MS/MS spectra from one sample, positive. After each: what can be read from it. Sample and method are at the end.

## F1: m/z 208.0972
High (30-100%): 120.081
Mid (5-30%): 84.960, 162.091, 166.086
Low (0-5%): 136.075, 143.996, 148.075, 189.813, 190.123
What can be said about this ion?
[M+H]+ of C11H13NO3; best candidate, uncertain: N-acetylphenylalanine, CC(=O)NC(Cc1ccccc1)C(=O)O. Likely class: Carboxylic acids and derivatives. Estimated probability 0.61. RT = 4021 s.
Candidates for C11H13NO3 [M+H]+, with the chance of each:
0.61 N-acetylphenylalanine, CC(=O)NC(Cc1ccccc1)C(=O)O
0.39 none of these
Fragment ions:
120.081 C8H10N+ (C3H4O3 lost)
162.091 C10H12NO+ (CH2O2 lost)
166.086 C9H12NO2+ (C2H2O lost)

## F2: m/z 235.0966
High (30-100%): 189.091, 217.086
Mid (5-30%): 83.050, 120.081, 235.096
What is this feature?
C13H15O4+; most likely C13H14O4 as [M+H]+. No structure assigned. Estimated probability 0.87. RT = 4039 s.
Candidates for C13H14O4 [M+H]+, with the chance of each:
0.09 Clearanol C, C=C1OC(=O)c2c(O)cc(OC)c(C)c2C1C
0.04 1-butyl-5-hydroxy-3-oxo-1H-2-benzofuran-4-carbaldehyde, CCCCC1OC(=O)c2c1ccc(O)c2C=O
0.87 none of these
Fragment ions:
83.050 C5H7O+ (C8H8O3 lost)
189.091 C12H13O2+ (CH2O2 lost)
217.086 C13H13O3+ (H2O lost)
235.096 C13H15O4+ precursor

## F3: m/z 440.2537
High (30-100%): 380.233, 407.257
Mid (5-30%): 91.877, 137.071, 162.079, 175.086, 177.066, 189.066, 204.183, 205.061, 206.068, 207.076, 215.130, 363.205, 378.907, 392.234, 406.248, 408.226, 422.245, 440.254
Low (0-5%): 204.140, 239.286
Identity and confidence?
Formula candidates: C25H34N3O4+ 0.71; C21H40NNaO5P+ 0.08. If right, neutral C25H33N3O4, [M+H]+. Under C25H34N3O4+: fragments: 422.245 C25H32N3O3+, 408.226 C24H30N3O3+, 392.234 C24H30N3O2+, 380.233 C23H30N3O2+, 363.205 C23H27N2O2+, 207.076 C10H11N2O3+, 205.061 C10H9N2O3+, 204.140 C13H18NO+, 189.066 C10H9N2O2+, 177.066 C9H9N2O2+, 175.086 C10H11N2O+, 137.071 C7H9N2O+. Losses from the precursor: H2O to 422.245, CH4O to 408.226, C2H4O2 to 380.233. RT = 4101 s

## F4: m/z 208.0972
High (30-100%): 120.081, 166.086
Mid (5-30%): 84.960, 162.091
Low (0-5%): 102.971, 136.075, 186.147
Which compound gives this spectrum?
[M+H]+ of C11H13NO3; best candidate, uncertain: N-acetylphenylalanine, CC(=O)NC(Cc1ccccc1)C(=O)O. Likely class: Carboxylic acids and derivatives. Estimated probability 0.61. RT = 3961 s.
Candidates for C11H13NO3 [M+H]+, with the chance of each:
0.61 N-acetylphenylalanine, CC(=O)NC(Cc1ccccc1)C(=O)O
0.39 none of these
Fragment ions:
120.081 C8H10N+ (C3H4O3 lost)
162.091 C10H12NO+ (CH2O2 lost)
166.086 C9H12NO2+ (C2H2O lost)

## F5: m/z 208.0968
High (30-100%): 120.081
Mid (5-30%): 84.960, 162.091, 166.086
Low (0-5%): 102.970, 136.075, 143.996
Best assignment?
[M+H]+ of C11H13NO3; best candidate, uncertain: N-acetylphenylalanine, CC(=O)NC(Cc1ccccc1)C(=O)O. Likely class: Carboxylic acids and derivatives. Estimated probability 0.61. RT = 4162 s.
Candidates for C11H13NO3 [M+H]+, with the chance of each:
0.61 N-acetylphenylalanine, CC(=O)NC(Cc1ccccc1)C(=O)O
0.39 none of these
Fragment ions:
120.081 C8H10N+ (C3H4O3 lost)
136.075 C8H10NO+ (C3H4O2 lost)
162.091 C10H12NO+ (CH2O2 lost)
166.086 C9H12NO2+ (C2H2O lost)

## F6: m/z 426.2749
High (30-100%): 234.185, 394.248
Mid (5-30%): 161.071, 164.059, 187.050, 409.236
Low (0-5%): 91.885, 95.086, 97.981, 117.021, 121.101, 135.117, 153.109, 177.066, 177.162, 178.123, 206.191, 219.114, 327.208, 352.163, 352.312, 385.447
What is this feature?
Formula candidates: C25H36N3O3+ 0.27. Losses from the precursor: CH4O to 394.248. RT = 4129 s

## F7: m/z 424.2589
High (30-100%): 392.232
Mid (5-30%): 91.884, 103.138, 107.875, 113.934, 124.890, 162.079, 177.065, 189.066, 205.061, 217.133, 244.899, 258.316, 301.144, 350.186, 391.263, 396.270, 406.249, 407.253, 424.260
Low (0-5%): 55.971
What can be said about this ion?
Best ion formula, uncertain: C25H34N3O3+. This scan alone may not settle the call. Estimated probability 0.85. RT = 4237 s.
Fragment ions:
177.065 C9H9N2O2+
189.066 C10H9N2O2+
205.061 C10H9N2O3+
217.133 C13H17N2O+
350.186 C21H24N3O2+ (C4H10O lost)
392.232 C24H30N3O2+ (CH4O lost)
406.249 C25H32N3O2+ (H2O lost)
424.260 C25H34N3O3+ precursor

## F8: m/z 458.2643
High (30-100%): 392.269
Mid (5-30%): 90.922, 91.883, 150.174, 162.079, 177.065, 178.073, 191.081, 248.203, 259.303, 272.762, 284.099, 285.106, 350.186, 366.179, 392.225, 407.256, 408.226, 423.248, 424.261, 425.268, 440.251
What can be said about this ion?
Formula candidates: C25H36N3O5+ 0.37. RT = 4066 s

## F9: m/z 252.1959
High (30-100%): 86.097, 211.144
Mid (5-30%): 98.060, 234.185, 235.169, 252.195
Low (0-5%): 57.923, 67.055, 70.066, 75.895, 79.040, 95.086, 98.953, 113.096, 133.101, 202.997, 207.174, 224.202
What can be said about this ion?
The ion is C15H26NO2+. Some main peaks are unassigned, so the spectrum may be mixed. RT = 4020 s

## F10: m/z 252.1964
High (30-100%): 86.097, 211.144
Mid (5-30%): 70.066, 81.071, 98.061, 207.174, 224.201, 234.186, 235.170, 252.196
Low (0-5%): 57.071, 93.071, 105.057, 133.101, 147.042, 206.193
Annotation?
The ion is C15H26NO2+. Estimated probability 1.00. RT = 3999 s.
Fragment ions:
70.066 C4H8N+ (C11H18O2 lost)
81.071 C6H9+ (C9H17NO2 lost)
86.097 C5H12N+ (C10H14O2 lost)
98.061 C5H8NO+ (C10H18O lost)
133.101 C10H13+ (C5H13NO2 lost)
207.174 C14H23O+ (CH3NO lost)
224.201 C14H26NO+ (CO lost)
234.186 C15H24NO+ (H2O lost)
235.170 C15H23O2+ (NH3 lost)
252.196 C15H26NO2+ precursor

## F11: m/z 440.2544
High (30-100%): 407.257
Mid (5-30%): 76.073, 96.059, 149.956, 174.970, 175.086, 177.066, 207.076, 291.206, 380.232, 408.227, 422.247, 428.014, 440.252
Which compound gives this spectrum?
Best ion formula, uncertain: C25H34N3O4+. RT = 4341 s

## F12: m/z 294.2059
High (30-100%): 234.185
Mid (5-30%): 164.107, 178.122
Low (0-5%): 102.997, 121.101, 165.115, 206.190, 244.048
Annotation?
C17H28NO3+; most likely C17H27NO3 as [M+H]+. No structure assigned. Estimated probability 0.82. RT = 4298 s.
Fragment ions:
164.107 C10H14NO+ (C7H14O2 lost)
178.122 C11H16NO+ (C6H12O2 lost)
234.185 C15H24NO+ (C2H4O2 lost)

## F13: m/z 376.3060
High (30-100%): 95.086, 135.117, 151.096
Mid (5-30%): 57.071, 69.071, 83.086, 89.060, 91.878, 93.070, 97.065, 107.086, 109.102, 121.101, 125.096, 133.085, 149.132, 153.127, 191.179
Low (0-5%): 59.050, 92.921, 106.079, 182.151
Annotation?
C20H42NO5+; most likely C20H38O5 as [M+NH4]+. No structure assigned. Estimated probability 0.88. RT = 3986 s.
Fragment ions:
57.071 C4H9+
59.050 C3H7O+
69.071 C5H9+
83.086 C6H11+
93.070 C7H9+
95.086 C7H11+
97.065 C6H9O+
107.086 C8H11+
109.102 C8H13+
121.101 C9H13+
125.096 C8H13O+
135.117 C10H15+
149.132 C11H17+
151.096 C6H15O4+
153.127 C10H17O+
191.179 C14H23+ (C6H19NO5 lost)

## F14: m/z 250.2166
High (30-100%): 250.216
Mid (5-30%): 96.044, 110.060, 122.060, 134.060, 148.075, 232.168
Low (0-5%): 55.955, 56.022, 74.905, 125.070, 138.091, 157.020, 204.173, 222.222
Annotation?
Best ion formula, uncertain: C16H28NO+. Estimated probability 0.71. RT = 4325 s.
Fragment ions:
96.044 C5H6NO+ (C11H22 lost)
110.060 C6H8NO+ (C10H20 lost)
122.060 C7H8NO+ (C9H20 lost)
138.091 C8H12NO+ (C8H16 lost)
204.173 C14H22N+ (C2H6O lost)
222.222 C15H28N+ (CO lost)
250.216 C16H28NO+ precursor

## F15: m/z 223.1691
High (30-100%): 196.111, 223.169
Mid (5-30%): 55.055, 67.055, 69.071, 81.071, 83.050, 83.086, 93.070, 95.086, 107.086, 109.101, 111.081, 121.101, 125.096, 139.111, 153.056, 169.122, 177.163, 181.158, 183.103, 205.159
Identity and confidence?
C14H23O2+; most likely C14H22O2 as [M+H]+. No structure assigned. Estimated probability 0.73. RT = 4147 s.
Fragment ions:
55.055 C4H7+ (C10H16O2 lost)
67.055 C5H7+ (C9H16O2 lost)
69.071 C5H9+ (C9H14O2 lost)
81.071 C6H9+ (C8H14O2 lost)
83.050 C5H7O+ (C9H16O lost)
83.086 C6H11+ (C8H12O2 lost)
93.070 C7H9+ (C7H14O2 lost)
95.086 C7H11+ (C7H12O2 lost)
107.086 C8H11+ (C6H12O2 lost)
109.101 C8H13+ (C6H10O2 lost)
111.081 C7H11O+ (C7H12O lost)
121.101 C9H13+ (C5H10O2 lost)
125.096 C8H13O+ (C6H10O lost)
139.111 C9H15O+ (C5H8O lost)
169.122 C10H17O2+ (C4H6 lost)
177.163 C13H21+ (CH2O2 lost)
181.158 C12H21O+ (C2H2O lost)
205.159 C14H21O+ (H2O lost)
223.169 C14H23O2+ precursor

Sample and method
Sample origin: Streptomyces coelicolor
MS platform: Diones UltiMate 3000
Preparation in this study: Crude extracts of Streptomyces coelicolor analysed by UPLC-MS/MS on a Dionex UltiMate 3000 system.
Title: Streptomyces data August 2019
Repository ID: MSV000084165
